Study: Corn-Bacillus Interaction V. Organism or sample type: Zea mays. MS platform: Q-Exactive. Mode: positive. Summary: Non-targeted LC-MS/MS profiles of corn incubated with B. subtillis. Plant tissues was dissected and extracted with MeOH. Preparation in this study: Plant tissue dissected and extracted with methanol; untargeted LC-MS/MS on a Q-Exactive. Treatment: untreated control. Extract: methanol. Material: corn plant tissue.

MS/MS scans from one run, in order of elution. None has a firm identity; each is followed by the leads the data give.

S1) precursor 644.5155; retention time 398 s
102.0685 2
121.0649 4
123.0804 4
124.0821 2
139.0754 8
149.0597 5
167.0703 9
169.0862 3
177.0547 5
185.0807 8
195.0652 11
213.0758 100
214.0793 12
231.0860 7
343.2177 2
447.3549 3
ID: Likely formula C36H66O8 ([M+NH4]+, ion C36H70NO8+).
Annotated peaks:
139.0754 C8H11O2+
149.0597 C9H9O2+
167.0703 C9H11O3+
177.0547 C10H9O3+
185.0807 C9H13O4+
195.0652 C10H11O4+
213.0758 C10H13O5+
231.0860 C10H15O6+

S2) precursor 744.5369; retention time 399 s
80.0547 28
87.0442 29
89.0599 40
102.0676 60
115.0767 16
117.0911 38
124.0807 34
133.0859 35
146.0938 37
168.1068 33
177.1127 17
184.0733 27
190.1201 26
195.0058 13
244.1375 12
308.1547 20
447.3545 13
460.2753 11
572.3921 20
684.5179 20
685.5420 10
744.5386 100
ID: Precursor loses C2H4O2 to 684.5179. Low-mass fragments fit 89.0599 C4H9O2+, 87.0442 C4H7O2+. Possible markers: 89.0599 (polyethylene glycol unit).

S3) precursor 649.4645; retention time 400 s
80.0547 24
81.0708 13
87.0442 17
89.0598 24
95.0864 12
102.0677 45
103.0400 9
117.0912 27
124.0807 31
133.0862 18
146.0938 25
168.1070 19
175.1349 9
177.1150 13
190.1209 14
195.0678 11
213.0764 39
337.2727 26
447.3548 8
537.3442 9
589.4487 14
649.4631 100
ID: Likely formula C36H66O8 ([M+Na]+, ion C36H66NaO8+). This scan alone may not settle the call.
Annotated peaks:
81.0708 C6H9+
87.0442 C4H7O2+
95.0864 C7H11+
103.0400 C4H7O3+
117.0912 C6H13O2+
213.0764 C10H13O5+
589.4487 C36H61O6+
649.4631 C36H66NaO8+ (precursor)

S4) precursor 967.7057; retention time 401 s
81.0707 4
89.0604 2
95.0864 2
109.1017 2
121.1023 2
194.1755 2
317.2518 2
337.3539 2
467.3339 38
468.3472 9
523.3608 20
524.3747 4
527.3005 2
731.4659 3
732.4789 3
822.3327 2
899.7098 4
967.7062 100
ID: Low-mass fragments fit 121.1023 C9H13+, 109.1017 C8H13+, 95.0864 C7H11+, 89.0604 C4H9O2+, 81.0707 C6H9+.

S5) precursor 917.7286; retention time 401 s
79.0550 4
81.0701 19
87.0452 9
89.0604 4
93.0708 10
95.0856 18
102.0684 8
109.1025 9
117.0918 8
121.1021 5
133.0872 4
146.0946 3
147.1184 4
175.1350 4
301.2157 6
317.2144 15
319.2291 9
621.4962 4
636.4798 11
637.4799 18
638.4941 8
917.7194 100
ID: Best ion formula, uncertain: C57H98NaO7+.
Annotated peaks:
79.0550 C6H7+
81.0701 C6H9+
87.0452 C4H7O2+
93.0708 C7H9+
95.0856 C7H11+
117.0918 C6H13O2+
121.1021 C9H13+
319.2291 C20H31O3+
638.4941 C41H66O5+•
917.7194 C57H98NaO7+ (precursor)

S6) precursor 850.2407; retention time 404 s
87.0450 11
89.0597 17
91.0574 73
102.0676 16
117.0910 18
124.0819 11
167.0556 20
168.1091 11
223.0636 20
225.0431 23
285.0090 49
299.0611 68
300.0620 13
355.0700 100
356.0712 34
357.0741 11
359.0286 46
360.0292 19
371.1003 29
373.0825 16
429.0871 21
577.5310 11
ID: Likely siloxane background ion.

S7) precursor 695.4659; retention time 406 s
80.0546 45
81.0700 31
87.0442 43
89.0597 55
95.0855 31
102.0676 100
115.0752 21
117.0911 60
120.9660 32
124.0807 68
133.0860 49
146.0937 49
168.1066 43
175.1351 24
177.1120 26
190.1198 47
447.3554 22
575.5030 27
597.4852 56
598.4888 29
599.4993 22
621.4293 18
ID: A weak lead: PA 34:2, C37H69O8P, [M+Na]+. This scan alone may not settle the call.
Annotated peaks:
81.0700 C6H9+
87.0442 C4H7O2+
95.0855 C7H11+
115.0752 C6H11O2+
117.0911 C6H13O2+
575.5030 C35H68NaO4+
597.4852 C37H66NaO4+
599.4993 C37H68NaO4+

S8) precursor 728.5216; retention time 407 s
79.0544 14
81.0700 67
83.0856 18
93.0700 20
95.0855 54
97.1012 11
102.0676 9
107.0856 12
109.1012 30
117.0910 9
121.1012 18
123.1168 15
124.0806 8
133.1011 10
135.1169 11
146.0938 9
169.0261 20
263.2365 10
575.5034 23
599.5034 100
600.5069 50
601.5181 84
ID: Best ion formula, uncertain: C40H75NO8P+.
Annotated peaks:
79.0544 C6H7+
81.0700 C6H9+
83.0856 C6H11+
93.0700 C7H9+
95.0855 C7H11+
97.1012 C7H13+
107.0856 C8H11+
109.1012 C8H13+
117.0910 C6H13O2+
121.1012 C9H13+
123.1168 C9H15+
133.1011 C10H13+
135.1169 C10H15+
169.0261 C4H10O5P+
263.2365 C18H31O+
575.5034 C37H67O4+
599.5034 C39H67O4+
601.5181 C39H69O4+

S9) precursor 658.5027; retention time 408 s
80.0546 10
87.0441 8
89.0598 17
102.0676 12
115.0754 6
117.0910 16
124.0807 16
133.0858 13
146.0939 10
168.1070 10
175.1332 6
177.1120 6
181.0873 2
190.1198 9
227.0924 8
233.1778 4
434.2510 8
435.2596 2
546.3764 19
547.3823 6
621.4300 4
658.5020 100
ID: Low-mass fragments fit 89.0598 C4H9O2+, 87.0441 C4H7O2+. Possible markers: 89.0598 (polyethylene glycol unit).

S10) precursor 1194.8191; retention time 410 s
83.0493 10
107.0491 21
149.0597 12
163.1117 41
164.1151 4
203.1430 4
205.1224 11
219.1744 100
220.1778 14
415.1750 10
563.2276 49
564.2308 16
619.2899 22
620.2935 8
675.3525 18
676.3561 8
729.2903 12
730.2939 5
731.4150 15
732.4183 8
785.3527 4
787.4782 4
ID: Likely Antioxidant 1010, CC(C)(C)c1cc(CCC(=O)OCC(COC(=O)CCc2cc(C(C)(C)C)c(O)c(C(C)(C)C)c2)(COC(=O)CCc2cc(C(C)(C)C)c(O)c(C(C)(C)C)c2)COC(=O)CCc2cc(C(C)(C)C)c(O)c(C(C)(C)C)c2)cc(C(C)(C)C)c1O (C73H108O12, [M+NH4]+).
Ranked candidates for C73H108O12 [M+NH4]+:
Antioxidant 1010, CC(C)(C)c1cc(CCC(=O)OCC(COC(=O)CCc2cc(C(C)(C)C)c(O)c(C(C)(C)C)c2)(COC(=O)CCc2cc(C(C)(C)C)c(O)c(C(C)(C)C)c2)COC(=O)CCc2cc(C(C)(C)C)c(O)c(C(C)(C)C)c2)cc(C(C)(C)C)c1O 0.84
something else 0.16
Annotated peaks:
83.0493 C5H7O+
107.0491 C7H7O+ hydroxybenzyl
149.0597 C9H9O2+
163.1117 C11H15O+
203.1430 C14H19O+
205.1224 C13H17O2+
219.1744 C15H23O+ (piece *Cc1cc(C(C)(C)C)c(O)c(C(C)(C)C)c1)
415.1750 C23H27O7+
675.3525 C40H51O9+
729.2903 C41H45O12+
731.4150 C44H59O9+
785.3527 C45H53O12+

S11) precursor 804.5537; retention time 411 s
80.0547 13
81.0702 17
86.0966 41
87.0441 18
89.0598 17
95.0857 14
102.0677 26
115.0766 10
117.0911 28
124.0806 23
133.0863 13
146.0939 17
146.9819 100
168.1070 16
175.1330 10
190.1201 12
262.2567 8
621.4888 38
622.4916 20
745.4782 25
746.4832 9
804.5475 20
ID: Best ion formula, uncertain: C44H80NNaO8P+. This scan alone may not settle the call.
Annotated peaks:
81.0702 C6H9+
86.0966 C5H12N+
87.0441 C4H7O2+
95.0857 C7H11+
117.0911 C6H13O2+
146.0939 C8H13NNa+
146.9819 C2H5NaO4P+
175.1330 C9H19O3+
190.1201 C10H17NNaO+
622.4916 C35H70NNaO4P+
745.4782 C41H71NaO8P+
804.5475 C44H80NNaO8P+ (precursor)

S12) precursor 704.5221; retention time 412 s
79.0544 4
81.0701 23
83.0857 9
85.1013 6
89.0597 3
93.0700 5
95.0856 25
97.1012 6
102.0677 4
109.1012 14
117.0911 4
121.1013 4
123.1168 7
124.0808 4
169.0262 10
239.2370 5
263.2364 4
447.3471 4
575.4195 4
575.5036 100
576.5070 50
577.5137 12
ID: Likely formula C38H71O8P ([M+NH4]+, ion C38H75NO8P+). Likely class: Glycerophospholipids.
Ranked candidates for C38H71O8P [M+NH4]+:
CCCCCC=CCC=CCCCCCCCC(=O)OC(COC(=O)CCCCCCCCCCCCCCC)COP(=O)(O)OC 0.30
CCCCCC=CCC=CCCCCCCCC(=O)OCC(COP(=O)(O)OC)OC(=O)CCCCCCCCCCCCCCC (in silico) 0.04
something else 0.66
Annotated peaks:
81.0701 C6H9+
83.0857 C6H11+
85.1013 C6H13+
93.0700 C7H9+
95.0856 C7H11+
97.1012 C7H13+
109.1012 C8H13+
117.0911 C6H13O2+
123.1168 C9H15+
169.0262 C4H10O5P+
239.2370 C16H31O+
263.2364 C18H31O+
575.5036 C37H67O4+

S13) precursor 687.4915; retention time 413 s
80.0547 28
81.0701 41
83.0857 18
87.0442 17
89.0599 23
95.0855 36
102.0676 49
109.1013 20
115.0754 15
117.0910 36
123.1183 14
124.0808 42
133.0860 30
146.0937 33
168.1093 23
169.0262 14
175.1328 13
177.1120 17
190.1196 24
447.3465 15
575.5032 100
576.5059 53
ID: Likely formula C38H71O8P ([M+H]+, ion C38H72O8P+). This scan alone may not settle the call.
Ranked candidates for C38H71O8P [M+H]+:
CCCCCC=CCC=CCCCCCCCC(=O)OC(COC(=O)CCCCCCCCCCCCCCC)COP(=O)(O)OC 0.15
CCCCCCCC=CCCCCCCCC(=O)OCC(COP(=O)(O)OC)OC(=O)CCCCCCCC=CCCCCCCC 0.03
something else 0.82
Annotated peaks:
81.0701 C6H9+
83.0857 C6H11+
87.0442 C4H7O2+
95.0855 C7H11+
109.1013 C8H13+
115.0754 C6H11O2+
117.0910 C6H13O2+
169.0262 C4H10O5P+
175.1328 C9H19O3+
447.3465 C28H47O4+
575.5032 C37H67O4+

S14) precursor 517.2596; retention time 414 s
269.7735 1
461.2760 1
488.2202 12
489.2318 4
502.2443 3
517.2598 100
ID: Formula candidates: C23H42NaO11+ 0.08.

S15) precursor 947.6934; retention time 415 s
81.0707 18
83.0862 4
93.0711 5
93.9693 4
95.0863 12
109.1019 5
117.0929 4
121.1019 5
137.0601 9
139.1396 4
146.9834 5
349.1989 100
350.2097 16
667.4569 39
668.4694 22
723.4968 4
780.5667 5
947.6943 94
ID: Low-mass fragments fit 95.0863 C7H11+, 81.0707 C6H9+.

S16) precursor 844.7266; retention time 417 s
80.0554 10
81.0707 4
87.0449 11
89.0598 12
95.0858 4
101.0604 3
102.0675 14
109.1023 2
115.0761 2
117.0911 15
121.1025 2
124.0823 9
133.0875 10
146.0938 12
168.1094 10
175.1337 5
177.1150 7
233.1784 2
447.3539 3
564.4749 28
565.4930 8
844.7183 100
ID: Low-mass fragments fit 115.0761 C6H11O2+, 109.1023 C8H13+, 101.0604 C5H9O2+, 95.0858 C7H11+, 89.0598 C4H9O2+, 87.0449 C4H7O2+, 81.0707 C6H9+. Possible markers: 89.0598 (polyethylene glycol unit).

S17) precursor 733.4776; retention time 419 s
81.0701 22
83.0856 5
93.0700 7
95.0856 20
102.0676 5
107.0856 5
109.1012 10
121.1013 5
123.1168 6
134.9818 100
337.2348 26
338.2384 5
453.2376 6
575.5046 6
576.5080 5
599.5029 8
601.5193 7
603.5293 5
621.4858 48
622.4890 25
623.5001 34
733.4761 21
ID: [M+Na]+ of C40H71O8P; a weak lead is CCCCCC=CCC=CCCCCCCCC(=O)OCC(COP(=O)(O)OC)OC(=O)CCCCCCCC=CCC=CCCCCC or something close to it. This scan alone may not settle the call.
Ranked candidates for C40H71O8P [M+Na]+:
CCCCCC=CCC=CCCCCCCCC(=O)OCC(COP(=O)(O)OC)OC(=O)CCCCCCCC=CCC=CCCCCC 0.58
CCC=CCC=CCC=CCCCCCCCCCC(=O)OC(COC(=O)CCCCCCCC=CCCCCCC)COP(=O)(O)OC 0.03
something else 0.39
Annotated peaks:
81.0701 C6H9+
83.0856 C6H11+
93.0700 C7H9+
95.0856 C7H11+
107.0856 C8H11+
109.1012 C8H13+
121.1013 C9H13+
123.1168 C9H15+
134.9818 CH5NaO4P+
337.2348 C18H34NaO4+
623.5001 C39H68NaO4+
733.4761 C40H71NaO8P+ (precursor)

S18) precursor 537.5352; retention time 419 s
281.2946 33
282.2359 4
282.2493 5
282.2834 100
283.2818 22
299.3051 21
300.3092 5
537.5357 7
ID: Composition C34H69N2O2+; not identified further. This scan alone may not settle the call. Much of the strong signal is not assigned to this ion.
